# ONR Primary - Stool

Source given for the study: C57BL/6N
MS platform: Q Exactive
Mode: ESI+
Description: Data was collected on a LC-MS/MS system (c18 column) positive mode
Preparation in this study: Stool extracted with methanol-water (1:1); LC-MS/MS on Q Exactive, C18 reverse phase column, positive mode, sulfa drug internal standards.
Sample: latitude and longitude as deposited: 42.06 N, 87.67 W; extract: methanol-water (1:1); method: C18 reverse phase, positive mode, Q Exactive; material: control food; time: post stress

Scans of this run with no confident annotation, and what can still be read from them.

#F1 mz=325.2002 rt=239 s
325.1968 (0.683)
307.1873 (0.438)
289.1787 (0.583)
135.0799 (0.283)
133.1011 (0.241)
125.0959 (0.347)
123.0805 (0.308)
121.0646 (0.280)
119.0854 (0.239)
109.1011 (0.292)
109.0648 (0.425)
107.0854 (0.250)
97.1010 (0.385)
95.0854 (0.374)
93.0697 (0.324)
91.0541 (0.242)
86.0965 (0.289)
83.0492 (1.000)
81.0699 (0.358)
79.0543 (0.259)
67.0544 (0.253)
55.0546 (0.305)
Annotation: Precursor loses 2 H2O to 289.1787. Low-mass fragments fit 133.1011 C10H13+, 125.0959 C8H13O+, 123.0805 C8H11O+, 121.0646 C8H9O+, 119.0854 C9H11+, 109.1011 C8H13+, 109.0648 C7H9O+, 107.0854 C8H11+, 97.1010 C7H13+, 95.0854 C7H11+, 93.0697 C7H9+, 91.0541 C7H7+, 86.0965 C5H12N+, 83.0492 C5H7O+, 81.0699 C6H9+, 79.0543 C6H7+, 67.0544 C5H7+, 55.0546 C4H7+. No confident formula. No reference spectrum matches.

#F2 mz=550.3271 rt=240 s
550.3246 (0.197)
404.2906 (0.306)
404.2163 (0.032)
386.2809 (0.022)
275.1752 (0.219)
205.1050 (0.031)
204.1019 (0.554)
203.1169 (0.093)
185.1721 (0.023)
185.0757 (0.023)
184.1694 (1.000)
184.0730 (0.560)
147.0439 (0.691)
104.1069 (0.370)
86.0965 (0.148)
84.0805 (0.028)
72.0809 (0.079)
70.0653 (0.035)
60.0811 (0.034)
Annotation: Low-mass fragments fit 104.1069 C5H14NO+, 86.0965 C5H12N+, 72.0809 C4H10N+. Ranked ion formulas (unconfirmed): C32H44N3O5+ (score 0.33, explains 94%). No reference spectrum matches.

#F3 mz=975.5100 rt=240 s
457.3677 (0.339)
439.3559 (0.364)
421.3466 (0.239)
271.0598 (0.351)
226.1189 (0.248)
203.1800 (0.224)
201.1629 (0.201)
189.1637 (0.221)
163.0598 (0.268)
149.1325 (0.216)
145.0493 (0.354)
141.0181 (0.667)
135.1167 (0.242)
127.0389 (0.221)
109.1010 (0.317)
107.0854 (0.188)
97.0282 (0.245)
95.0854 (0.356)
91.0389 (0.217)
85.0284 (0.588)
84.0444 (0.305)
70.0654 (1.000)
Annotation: Low-mass fragments fit 149.1325 C11H17+, 141.0181 C6H5O4+, 135.1167 C10H15+, 127.0389 C6H7O3+, 109.1010 C8H13+, 107.0854 C8H11+, 97.0282 C5H5O2+, 95.0854 C7H11+, 91.0389 C3H7O3+, 85.0284 C4H5O2+, 84.0444 C4H6NO+, 70.0654 C4H8N+. No confident formula. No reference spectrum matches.

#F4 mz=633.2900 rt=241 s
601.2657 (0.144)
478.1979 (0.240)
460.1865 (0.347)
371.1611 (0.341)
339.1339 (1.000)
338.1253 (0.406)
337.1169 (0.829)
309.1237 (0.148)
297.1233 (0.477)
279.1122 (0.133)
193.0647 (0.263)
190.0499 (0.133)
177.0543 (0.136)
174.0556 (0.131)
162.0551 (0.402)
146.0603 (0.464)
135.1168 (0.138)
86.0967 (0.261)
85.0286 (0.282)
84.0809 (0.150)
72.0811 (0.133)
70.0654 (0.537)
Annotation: Tentatively C=CC1=C(C)C(Cc2[nH]c(C3c4[nH]c(CC5NC(=O)C(C)=C5CCO)c(C)c4C(=O)C3C(=O)OC)c(CCC(=O)O)c2C)NC1=O (C34H40N4O8, [M+H]+).
Structure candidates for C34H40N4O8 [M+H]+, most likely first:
  68% C=CC1=C(C)C(Cc2[nH]c(C3c4[nH]c(CC5NC(=O)C(C)=C5CCO)c(C)c4C(=O)C3C(=O)OC)c(CCC(=O)O)c2C)NC1=O
  32% something else
Assigned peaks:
  601.2657 C33H37N4O7+ (CH4O lost)
  478.1979 C26H28N3O6+ (C8H13NO2 lost)
  460.1865 C26H26N3O5+ (C8H15NO3 lost)
  371.1611 C20H23N2O5+
  339.1339 C19H19N2O4+
  338.1253 C19H18N2O4+•
  337.1169 C19H17N2O4+
  309.1237 C18H17N2O3+
  297.1233 C17H17N2O3+
  279.1122 C17H15N2O2+
  193.0647 C14H9O+
  190.0499 C10H8NO3+
  177.0543 C10H9O3+
  174.0556 C10H8NO2+
  162.0551 C9H8NO2+
  146.0603 C9H8NO+
  135.1168 C10H15+
  86.0967 C5H12N+
  85.0286 C4H5O2+
  84.0809 C5H10N+
  72.0811 C4H10N+
  70.0654 C4H8N+

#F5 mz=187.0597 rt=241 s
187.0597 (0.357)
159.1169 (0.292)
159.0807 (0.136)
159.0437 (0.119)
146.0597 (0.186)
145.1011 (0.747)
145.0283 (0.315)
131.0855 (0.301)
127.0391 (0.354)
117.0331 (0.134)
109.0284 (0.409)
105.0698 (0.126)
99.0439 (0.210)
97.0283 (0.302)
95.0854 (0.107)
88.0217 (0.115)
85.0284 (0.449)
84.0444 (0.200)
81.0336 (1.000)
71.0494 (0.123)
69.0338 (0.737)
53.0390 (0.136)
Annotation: Tentative composition C8H11O5+.
Structure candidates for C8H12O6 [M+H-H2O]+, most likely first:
  16% CC(=O)OC1C2OCC(O2)C(O)C1O
  16% CC(=O)OC1C(O)C2COC(O2)C1O
  68% something else
Assigned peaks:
  187.0597 C8H11O5+ precursor
  127.0391 C6H7O3+ (C2H4O2 lost)
  109.0284 C6H5O2+ (C2H6O3 lost)
  99.0439 C5H7O2+ (C3H4O3 lost)
  97.0283 C5H5O2+ (C3H6O3 lost)
  85.0284 C4H5O2+ (C4H6O3 lost)
  81.0336 C5H5O+ (C3H6O4 lost)
  71.0494 C4H7O+ (C4H4O4 lost)
  69.0338 C4H5O+ (C4H6O4 lost)
  53.0390 C4H5+ (C4H6O5 lost)

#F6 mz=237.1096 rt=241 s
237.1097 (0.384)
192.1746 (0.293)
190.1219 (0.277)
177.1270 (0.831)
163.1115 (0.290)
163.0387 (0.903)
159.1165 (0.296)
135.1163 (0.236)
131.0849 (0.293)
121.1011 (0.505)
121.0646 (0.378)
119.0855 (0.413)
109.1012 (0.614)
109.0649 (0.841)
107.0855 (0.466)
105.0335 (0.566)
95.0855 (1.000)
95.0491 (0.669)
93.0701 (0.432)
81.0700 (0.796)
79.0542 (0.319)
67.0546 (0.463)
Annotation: Tentative composition C11H18NaO4+.
Assigned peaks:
  237.1097 C11H18NaO4+ precursor
  163.1115 C11H15O+ (H3NaO3 lost)
  135.1163 C10H15+ (CH3NaO4 lost)
  131.0849 C10H11+ (CH7NaO4 lost)
  121.1011 C9H13+ (C2H5NaO4 lost)
  121.0646 C8H9O+ (C3H9NaO3 lost)
  119.0855 C9H11+ (C2H7NaO4 lost)
  109.1012 C8H13+ (C3H5NaO4 lost)
  109.0649 C7H9O+ (C4H9NaO3 lost)
  107.0855 C8H11+ (C3H7NaO4 lost)
  105.0335 C7H5O+ (C4H13NaO3 lost)
  95.0855 C7H11+ (C4H7NaO4 lost)
  95.0491 C6H7O+ (C5H11NaO3 lost)
  93.0701 C7H9+ (C4H9NaO4 lost)
  81.0700 C6H9+ (C5H9NaO4 lost)
  79.0542 C6H7+ (C5H11NaO4 lost)
  67.0546 C5H7+ (C6H11NaO4 lost)

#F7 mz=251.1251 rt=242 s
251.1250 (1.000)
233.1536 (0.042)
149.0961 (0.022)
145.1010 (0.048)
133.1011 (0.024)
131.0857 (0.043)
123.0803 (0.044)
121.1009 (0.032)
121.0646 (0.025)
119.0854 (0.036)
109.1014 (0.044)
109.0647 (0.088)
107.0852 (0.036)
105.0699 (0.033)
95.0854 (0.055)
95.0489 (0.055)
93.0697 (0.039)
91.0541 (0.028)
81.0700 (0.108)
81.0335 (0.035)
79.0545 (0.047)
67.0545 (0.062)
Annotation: Ion C12H20NaO4+, likely [M+Na]+ of C12H20O4; structure open.
Assigned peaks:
  251.1250 C12H20NaO4+ precursor
  149.0961 C10H13O+ (C2H7NaO3 lost)
  145.1010 C11H13+ (CH7NaO4 lost)
  133.1011 C10H13+ (C2H7NaO4 lost)
  131.0857 C10H11+ (C2H9NaO4 lost)
  123.0803 C8H11O+ (C4H9NaO3 lost)
  121.1009 C9H13+ (C3H7NaO4 lost)
  121.0646 C8H9O+ (C4H11NaO3 lost)
  119.0854 C9H11+ (C3H9NaO4 lost)
  109.1014 C8H13+ (C4H7NaO4 lost)
  109.0647 C7H9O+ (C5H11NaO3 lost)
  107.0852 C8H11+ (C4H9NaO4 lost)
  105.0699 C8H9+ (C4H11NaO4 lost)
  95.0854 C7H11+ (C5H9NaO4 lost)
  95.0489 C6H7O+ (C6H13NaO3 lost)
  93.0697 C7H9+ (C5H11NaO4 lost)
  91.0541 C7H7+ (C5H13NaO4 lost)
  81.0700 C6H9+ (C6H11NaO4 lost)
  81.0335 C5H5O+ (C7H15NaO3 lost)
  79.0545 C6H7+ (C6H13NaO4 lost)
  67.0545 C5H7+ (C7H13NaO4 lost)

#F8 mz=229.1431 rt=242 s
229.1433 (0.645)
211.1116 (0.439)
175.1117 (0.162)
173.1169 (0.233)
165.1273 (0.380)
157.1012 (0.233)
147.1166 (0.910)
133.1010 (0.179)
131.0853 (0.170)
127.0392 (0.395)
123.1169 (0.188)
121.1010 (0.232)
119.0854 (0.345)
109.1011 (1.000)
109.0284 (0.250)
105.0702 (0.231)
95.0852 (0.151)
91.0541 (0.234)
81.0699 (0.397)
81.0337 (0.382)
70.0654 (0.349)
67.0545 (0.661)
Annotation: Precursor loses 3 H2O to 175.1117, CH2O2 + H2O to 165.1273. Low-mass fragments fit 173.1169 C9H17O3+, 165.1273 C11H17O+, 127.0392 C6H7O3+, 123.1169 C9H15+, 121.1010 C9H13+, 109.1011 C8H13+, 95.0852 C7H11+, 81.0699 C6H9+, 81.0337 C5H5O+, 70.0654 C4H8N+, 67.0545 C5H7+. No confident formula. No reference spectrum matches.

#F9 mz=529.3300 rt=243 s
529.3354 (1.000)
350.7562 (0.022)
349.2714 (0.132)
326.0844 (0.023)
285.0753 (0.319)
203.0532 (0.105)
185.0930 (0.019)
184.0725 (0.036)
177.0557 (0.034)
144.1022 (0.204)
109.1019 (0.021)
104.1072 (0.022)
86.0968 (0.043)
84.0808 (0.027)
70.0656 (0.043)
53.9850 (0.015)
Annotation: Low-mass fragments fit 144.1022 C7H14NO2+, 104.1072 C5H14NO+, 86.0968 C5H12N+, 84.0808 C5H10N+, 70.0656 C4H8N+. No confident formula. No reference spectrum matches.

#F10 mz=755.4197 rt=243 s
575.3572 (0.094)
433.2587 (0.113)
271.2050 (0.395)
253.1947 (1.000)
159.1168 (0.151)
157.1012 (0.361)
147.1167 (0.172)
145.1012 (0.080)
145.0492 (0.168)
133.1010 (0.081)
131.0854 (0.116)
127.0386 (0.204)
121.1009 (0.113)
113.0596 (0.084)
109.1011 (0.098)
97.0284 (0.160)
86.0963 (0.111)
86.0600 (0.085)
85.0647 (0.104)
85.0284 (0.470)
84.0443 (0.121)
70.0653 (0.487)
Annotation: Low-mass fragments fit 159.1168 C12H15+, 157.1012 C12H13+, 147.1167 C11H15+, 145.1012 C11H13+, 133.1010 C10H13+, 131.0854 C10H11+, 127.0386 C6H7O3+, 121.1009 C9H13+, 113.0596 C6H9O2+, 109.1011 C8H13+, 97.0284 C5H5O2+, 86.0963 C5H12N+, 86.0600 C4H8NO+, 85.0647 C5H9O+, 85.0284 C4H5O2+, 84.0443 C4H6NO+, 70.0653 C4H8N+. No confident formula. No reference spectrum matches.

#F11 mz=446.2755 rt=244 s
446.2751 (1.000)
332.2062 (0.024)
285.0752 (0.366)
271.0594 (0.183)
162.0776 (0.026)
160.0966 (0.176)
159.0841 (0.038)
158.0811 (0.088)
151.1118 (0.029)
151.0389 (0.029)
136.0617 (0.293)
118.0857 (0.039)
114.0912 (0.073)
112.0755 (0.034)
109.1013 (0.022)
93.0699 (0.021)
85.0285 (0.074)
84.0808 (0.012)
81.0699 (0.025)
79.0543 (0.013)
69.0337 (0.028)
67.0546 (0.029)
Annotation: Tentative composition C23H36N5O4+. This ion alone may not settle the call.
Assigned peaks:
  446.2751 C23H36N5O4+ precursor
  162.0776 C7H8N5+
  160.0966 C7H14NO3+
  158.0811 C7H12NO3+
  151.1118 C10H15O+
  151.0389 C8H7O3+
  136.0617 C5H6N5+
  118.0857 C5H12NO2+
  114.0912 C6H12NO+
  112.0755 C6H10NO+
  109.1013 C8H13+
  93.0699 C7H9+
  85.0285 C4H5O2+
  81.0699 C6H9+
  69.0337 C4H5O+
  67.0546 C5H7+

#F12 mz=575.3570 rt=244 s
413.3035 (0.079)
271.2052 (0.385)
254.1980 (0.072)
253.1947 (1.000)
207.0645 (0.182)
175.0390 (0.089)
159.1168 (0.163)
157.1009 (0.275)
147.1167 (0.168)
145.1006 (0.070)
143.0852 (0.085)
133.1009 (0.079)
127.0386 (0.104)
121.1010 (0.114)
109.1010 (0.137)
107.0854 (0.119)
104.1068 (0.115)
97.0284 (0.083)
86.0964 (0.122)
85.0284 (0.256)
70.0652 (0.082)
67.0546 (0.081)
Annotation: Low-mass fragments fit 159.1168 C12H15+, 157.1009 C12H13+, 147.1167 C11H15+, 145.1006 C11H13+, 143.0852 C11H11+, 133.1009 C10H13+, 127.0386 C6H7O3+, 121.1010 C9H13+, 109.1010 C8H13+, 107.0854 C8H11+, 104.1068 C5H14NO+, 97.0284 C5H5O2+, 86.0964 C5H12N+, 85.0284 C4H5O2+, 70.0652 C4H8N+, 67.0546 C5H7+. No confident formula. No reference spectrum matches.

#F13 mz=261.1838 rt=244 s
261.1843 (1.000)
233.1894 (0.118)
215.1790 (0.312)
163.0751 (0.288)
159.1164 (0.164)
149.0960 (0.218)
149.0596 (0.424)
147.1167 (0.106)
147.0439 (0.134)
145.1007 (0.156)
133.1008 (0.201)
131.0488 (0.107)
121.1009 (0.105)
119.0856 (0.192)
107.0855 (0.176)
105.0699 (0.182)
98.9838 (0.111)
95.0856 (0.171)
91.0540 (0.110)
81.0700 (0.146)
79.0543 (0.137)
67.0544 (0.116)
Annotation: Tentative composition C17H25O2+.
Assigned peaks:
  261.1843 C17H25O2+ precursor
  233.1894 C16H25O+ (CO lost)
  215.1790 C16H23+ (CH2O2 lost)
  163.0751 C10H11O2+ (C7H14 lost)
  159.1164 C12H15+ (C5H10O2 lost)
  149.0960 C10H13O+ (C7H12O lost)
  149.0596 C9H9O2+ (C8H16 lost)
  147.1167 C11H15+ (C6H10O2 lost)
  147.0439 C9H7O2+ (C8H18 lost)
  145.1007 C11H13+ (C6H12O2 lost)
  133.1008 C10H13+ (C7H12O2 lost)
  131.0488 C9H7O+ (C8H18O lost)
  121.1009 C9H13+ (C8H12O2 lost)
  119.0856 C9H11+ (C8H14O2 lost)
  107.0855 C8H11+ (C9H14O2 lost)
  105.0699 C8H9+ (C9H16O2 lost)
  95.0856 C7H11+ (C10H14O2 lost)
  91.0540 C7H7+ (C10H18O2 lost)
  81.0700 C6H9+ (C11H16O2 lost)
  79.0543 C6H7+ (C11H18O2 lost)
  67.0544 C5H7+ (C12H18O2 lost)

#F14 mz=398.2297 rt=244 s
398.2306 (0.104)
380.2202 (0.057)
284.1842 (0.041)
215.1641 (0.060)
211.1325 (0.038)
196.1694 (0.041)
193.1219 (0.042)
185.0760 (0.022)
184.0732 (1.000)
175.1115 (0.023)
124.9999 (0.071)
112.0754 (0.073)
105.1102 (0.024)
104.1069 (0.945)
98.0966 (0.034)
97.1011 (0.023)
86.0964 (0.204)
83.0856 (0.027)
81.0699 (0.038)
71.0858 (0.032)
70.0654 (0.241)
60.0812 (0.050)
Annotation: Tentatively the lipid LPC 9:0 (C17H36NO7P, [M+H]+).
Assigned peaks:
  398.2306 C17H37NO7P+ precursor
  380.2202 C17H35NO6P+ (H2O lost)
  215.1641 C12H23O3+ (C5H14NO4P lost)
  196.1694 C12H22NO+
  193.1219 C12H17O2+
  184.0732 C5H15NO4P+
  124.9999 C2H6O4P+
  112.0754 C6H10NO+
  104.1069 C5H14NO+
  86.0964 C5H12N+
  70.0654 C4H8N+
  60.0812 C3H10N+

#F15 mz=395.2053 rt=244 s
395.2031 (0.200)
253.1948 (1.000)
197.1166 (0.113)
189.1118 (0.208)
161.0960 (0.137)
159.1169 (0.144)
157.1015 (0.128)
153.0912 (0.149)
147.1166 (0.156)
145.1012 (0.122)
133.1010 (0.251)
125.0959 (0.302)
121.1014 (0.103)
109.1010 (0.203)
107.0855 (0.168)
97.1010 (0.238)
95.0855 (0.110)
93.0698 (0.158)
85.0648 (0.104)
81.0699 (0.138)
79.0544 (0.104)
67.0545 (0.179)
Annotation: Tentative composition C21H31O7+. A better scan would help confirm this.
Assigned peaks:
  395.2031 C21H31O7+ precursor
  253.1948 C19H25+ (C2H6O7 lost)
  197.1166 C11H17O3+ (C10H14O4 lost)
  189.1118 C9H17O4+
  161.0960 C11H13O+
  159.1169 C12H15+
  157.1015 C12H13+
  153.0912 C9H13O2+
  147.1166 C11H15+
  145.1012 C11H13+
  133.1010 C10H13+
  125.0959 C8H13O+
  121.1014 C9H13+
  109.1010 C8H13+
  107.0855 C8H11+
  97.1010 C7H13+
  95.0855 C7H11+
  93.0698 C7H9+
  85.0648 C5H9O+
  81.0699 C6H9+
  79.0544 C6H7+
  67.0545 C5H7+
